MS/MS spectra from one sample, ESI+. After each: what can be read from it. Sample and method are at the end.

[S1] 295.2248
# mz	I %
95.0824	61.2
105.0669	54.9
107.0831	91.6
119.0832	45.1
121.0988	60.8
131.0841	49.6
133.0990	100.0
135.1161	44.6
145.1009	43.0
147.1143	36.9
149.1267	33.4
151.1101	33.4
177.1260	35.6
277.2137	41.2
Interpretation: Best ion formula, uncertain: C18H31O3+. A better scan would help confirm this. Some main peaks are unassigned, so the spectrum may be mixed. Retention 6.2 min.

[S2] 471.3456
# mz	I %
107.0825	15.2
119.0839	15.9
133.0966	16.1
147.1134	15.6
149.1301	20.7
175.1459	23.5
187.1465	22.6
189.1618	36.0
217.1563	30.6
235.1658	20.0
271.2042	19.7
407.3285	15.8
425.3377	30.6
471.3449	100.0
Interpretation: Composition C30H47O4+; not identified further. A better scan would help confirm this. Some main peaks are unassigned, so the spectrum may be mixed. Retention 6.2 min.

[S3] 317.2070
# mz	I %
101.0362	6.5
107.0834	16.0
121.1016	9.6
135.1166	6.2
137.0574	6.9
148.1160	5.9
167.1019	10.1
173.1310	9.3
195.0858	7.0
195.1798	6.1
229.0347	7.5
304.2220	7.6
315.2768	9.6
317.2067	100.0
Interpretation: Best ion formula, uncertain: C18H30NaO3+. A better scan would help confirm this. Retention 6.2 min.

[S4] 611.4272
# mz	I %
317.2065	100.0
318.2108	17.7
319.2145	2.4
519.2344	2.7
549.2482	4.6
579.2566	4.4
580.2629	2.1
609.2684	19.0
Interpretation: Composition C36H60NaO6+; not identified further. This ion alone may not settle the call. Retention 6.2 min.

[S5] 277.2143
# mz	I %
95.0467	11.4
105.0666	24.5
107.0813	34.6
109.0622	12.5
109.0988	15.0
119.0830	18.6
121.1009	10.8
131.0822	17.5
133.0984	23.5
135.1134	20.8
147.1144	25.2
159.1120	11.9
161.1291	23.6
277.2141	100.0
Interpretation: Not annotated. Retention 6.3 min.

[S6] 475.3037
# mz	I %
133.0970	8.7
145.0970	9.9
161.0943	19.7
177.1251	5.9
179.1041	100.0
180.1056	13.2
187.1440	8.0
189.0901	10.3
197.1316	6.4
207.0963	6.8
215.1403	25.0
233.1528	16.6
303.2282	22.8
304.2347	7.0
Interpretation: Best ion formula, uncertain: C28H43O6+. A better scan would help confirm this. Some main peaks are unassigned, so the spectrum may be mixed. Retention 6.4 min.

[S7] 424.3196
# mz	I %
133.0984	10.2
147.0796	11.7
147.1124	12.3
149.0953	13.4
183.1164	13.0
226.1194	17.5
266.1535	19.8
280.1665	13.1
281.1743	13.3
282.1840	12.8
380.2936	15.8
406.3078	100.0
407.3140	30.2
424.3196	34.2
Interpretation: Best ion formula, uncertain: C28H42NO2+. Retention 6.4 min.

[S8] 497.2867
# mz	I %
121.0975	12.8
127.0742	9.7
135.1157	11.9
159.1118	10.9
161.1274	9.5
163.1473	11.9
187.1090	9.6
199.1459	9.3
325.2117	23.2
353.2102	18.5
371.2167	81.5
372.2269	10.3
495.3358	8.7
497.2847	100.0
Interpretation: Best ion formula, uncertain: C28H42NaO6+. A better scan would help confirm this. Retention 6.4 min.

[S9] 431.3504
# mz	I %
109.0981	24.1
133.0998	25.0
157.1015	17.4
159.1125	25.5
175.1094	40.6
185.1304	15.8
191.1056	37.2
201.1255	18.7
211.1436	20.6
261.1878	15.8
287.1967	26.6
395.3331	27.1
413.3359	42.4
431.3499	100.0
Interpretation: Composition C28H47O3+; not identified further. Some main peaks are unassigned, so the spectrum may be mixed. Retention 6.4 min.

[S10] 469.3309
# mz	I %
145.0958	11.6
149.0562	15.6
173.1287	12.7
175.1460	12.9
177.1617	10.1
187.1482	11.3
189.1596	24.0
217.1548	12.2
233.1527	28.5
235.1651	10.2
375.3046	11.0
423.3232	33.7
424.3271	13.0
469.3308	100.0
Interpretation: Composition C30H45O4+; not identified further. Retention 6.5 min.

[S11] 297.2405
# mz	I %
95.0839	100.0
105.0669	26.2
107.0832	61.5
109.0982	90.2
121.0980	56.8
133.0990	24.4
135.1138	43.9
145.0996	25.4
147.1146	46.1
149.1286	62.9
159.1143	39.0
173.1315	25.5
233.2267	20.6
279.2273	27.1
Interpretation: Best ion formula, uncertain: C18H33O3+. A better scan would help confirm this. Some main peaks are unassigned, so the spectrum may be mixed. Retention 6.5 min.

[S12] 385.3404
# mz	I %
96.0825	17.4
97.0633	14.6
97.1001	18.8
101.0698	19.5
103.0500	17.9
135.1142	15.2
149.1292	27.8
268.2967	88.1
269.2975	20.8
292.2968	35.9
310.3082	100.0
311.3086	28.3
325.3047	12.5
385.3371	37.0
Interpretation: Best ion formula, uncertain: C22H45N2O3+. A better scan would help confirm this. Retention 6.6 min.

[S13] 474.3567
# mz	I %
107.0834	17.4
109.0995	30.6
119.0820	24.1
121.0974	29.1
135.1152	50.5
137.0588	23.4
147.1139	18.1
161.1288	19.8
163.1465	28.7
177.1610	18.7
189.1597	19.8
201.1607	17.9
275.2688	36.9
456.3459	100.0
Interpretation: Composition C29H48NO4+; not identified further. A better scan would help confirm this. Some main peaks are unassigned, so the spectrum may be mixed. Retention 6.6 min.

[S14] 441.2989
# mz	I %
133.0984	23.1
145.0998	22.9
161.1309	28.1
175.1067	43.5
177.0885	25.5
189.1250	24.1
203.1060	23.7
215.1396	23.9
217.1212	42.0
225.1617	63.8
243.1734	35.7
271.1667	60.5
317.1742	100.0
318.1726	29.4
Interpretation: Likely formula C28H40O4 ([M+H]+, ion C28H41O4+). Retention 6.6 min.

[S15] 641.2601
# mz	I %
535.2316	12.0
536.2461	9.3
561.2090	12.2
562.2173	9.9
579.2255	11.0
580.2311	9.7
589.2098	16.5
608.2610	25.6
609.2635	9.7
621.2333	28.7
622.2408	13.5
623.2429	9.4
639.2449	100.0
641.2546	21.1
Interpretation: Best ion formula, uncertain: C35H37N4O8+. Retention 6.6 min.

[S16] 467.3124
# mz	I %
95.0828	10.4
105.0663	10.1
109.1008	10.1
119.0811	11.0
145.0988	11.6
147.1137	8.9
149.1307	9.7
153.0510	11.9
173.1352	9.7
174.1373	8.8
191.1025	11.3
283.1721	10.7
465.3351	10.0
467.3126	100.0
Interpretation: Best ion formula, uncertain: C28H44NaO4+. Retention 6.7 min.

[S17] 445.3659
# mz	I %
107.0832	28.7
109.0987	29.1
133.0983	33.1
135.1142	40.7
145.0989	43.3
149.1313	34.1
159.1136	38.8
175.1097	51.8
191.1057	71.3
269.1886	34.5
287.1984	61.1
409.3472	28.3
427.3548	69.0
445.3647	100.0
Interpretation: Composition C29H49O3+; not identified further. A better scan would help confirm this. Some main peaks are unassigned, so the spectrum may be mixed. Retention 6.7 min.

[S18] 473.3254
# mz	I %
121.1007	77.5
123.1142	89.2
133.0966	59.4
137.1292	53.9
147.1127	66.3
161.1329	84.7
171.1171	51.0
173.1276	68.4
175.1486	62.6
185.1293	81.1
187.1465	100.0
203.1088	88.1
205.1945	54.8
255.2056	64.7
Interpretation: Composition C29H45O5+; not identified further. Some main peaks are unassigned, so the spectrum may be mixed. Retention 6.7 min.

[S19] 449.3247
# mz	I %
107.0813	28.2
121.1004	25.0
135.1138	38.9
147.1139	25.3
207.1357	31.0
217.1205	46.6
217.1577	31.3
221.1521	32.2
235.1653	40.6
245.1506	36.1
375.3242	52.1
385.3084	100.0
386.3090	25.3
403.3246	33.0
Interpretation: Best ion formula, uncertain: C27H45O5+. A better scan would help confirm this. Some main peaks are unassigned, so the spectrum may be mixed. Retention 6.8 min.

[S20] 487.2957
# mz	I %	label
159.1128	3.3
189.1630	4.1	C14H21+
263.0456	60.2	C13H12O4P+
264.0483	6.6
319.1072	100.0
320.1113	20.0
321.1165	3.0
337.1200	3.1
375.1709	86.2	C21H28O4P+
376.1719	22.5
377.1759	2.8
393.1792	3.0
431.2382	9.2
471.3058	5.6
Interpretation: Best ion formula, uncertain: C29H44O4P+. A better scan would help confirm this. Confidence 0.83. Retention 6.8 min.

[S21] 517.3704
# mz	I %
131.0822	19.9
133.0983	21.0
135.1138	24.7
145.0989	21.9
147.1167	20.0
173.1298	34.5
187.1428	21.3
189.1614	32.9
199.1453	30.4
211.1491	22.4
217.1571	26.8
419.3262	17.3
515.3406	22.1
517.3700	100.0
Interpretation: By mass alone: 147.1167 C11H15+. Retention 6.8 min.

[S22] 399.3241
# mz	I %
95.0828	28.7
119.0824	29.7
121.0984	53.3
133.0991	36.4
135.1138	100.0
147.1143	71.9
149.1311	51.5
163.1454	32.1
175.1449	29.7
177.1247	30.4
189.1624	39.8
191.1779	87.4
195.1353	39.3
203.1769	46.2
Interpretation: Best ion formula, uncertain: C27H43O2+. A better scan would help confirm this. Some main peaks are unassigned, so the spectrum may be mixed. Retention 6.8 min.

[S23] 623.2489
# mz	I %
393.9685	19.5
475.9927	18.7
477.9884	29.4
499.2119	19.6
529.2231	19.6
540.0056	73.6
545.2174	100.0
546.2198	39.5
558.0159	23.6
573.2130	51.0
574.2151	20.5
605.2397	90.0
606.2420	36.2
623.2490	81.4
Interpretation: Likely formula C35H34N4O7 ([M+H]+, ion C35H35N4O7+). Retention 6.8 min.

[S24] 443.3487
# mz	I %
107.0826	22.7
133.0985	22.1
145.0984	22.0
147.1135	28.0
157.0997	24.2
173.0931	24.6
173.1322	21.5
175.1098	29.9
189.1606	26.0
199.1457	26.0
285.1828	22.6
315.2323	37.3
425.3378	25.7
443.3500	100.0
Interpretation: Best ion formula, uncertain: C29H47O3+. A better scan would help confirm this. Some main peaks are unassigned, so the spectrum may be mixed. Retention 6.9 min.

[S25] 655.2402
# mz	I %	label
184.0706	21.8	C7H10N3O3+
533.2138	44.3	C31H33O8+
534.2191	23.7
550.2191	39.6
551.2219	33.6
568.2338	50.4	C34H34NO7+ (CHN3O2 lost)
577.2111	98.2
578.2137	65.6	C30H32N3O9+ (C5H3N lost)
579.2178	21.8
595.2184	33.4	C33H31N4O7+ (C2H4O2 lost)
619.2153	23.5	C35H31N4O7+ (2 H2O lost)
637.2307	100.0	C35H33N4O8+ (H2O lost)
638.2280	21.7
655.2401	63.2	precursor
Interpretation: Best ion formula, uncertain: C35H35N4O9+. Confidence 0.51. Retention 6.9 min.

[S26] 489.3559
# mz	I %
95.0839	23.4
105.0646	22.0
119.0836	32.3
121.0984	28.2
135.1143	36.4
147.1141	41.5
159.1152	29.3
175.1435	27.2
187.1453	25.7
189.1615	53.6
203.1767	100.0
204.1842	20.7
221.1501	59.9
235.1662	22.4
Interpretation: Composition C30H49O5+; not identified further. Some main peaks are unassigned, so the spectrum may be mixed. Retention 6.9 min.

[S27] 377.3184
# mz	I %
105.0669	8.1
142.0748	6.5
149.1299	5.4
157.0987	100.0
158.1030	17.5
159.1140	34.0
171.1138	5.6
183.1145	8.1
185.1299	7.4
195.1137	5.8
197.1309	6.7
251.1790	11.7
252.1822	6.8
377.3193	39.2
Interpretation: Best ion formula, uncertain: C28H41+. A better scan would help confirm this. Some main peaks are unassigned, so the spectrum may be mixed. Retention 6.9 min.

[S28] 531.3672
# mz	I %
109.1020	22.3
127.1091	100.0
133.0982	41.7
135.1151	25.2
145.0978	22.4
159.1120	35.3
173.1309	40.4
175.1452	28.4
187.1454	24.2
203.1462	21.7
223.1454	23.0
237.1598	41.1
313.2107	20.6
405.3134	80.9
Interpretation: Best ion formula, uncertain: C32H51O6+. A better scan would help confirm this. Some main peaks are unassigned, so the spectrum may be mixed. Retention 7.0 min.

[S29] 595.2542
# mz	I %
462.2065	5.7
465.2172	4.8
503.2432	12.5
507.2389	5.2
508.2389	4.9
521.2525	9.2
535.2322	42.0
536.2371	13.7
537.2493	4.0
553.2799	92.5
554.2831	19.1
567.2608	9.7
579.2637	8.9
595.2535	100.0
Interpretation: Likely formula C34H34N4O6 ([M+H]+, ion C34H35N4O6+). Retention 7.0 min.

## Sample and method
Source: Atta texana
Acquired on: maXis
Setting: fungus garden layer A
Method: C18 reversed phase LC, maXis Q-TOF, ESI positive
Extract: dichloromethane-methanol (2:1)
Material: fungus garden
Title: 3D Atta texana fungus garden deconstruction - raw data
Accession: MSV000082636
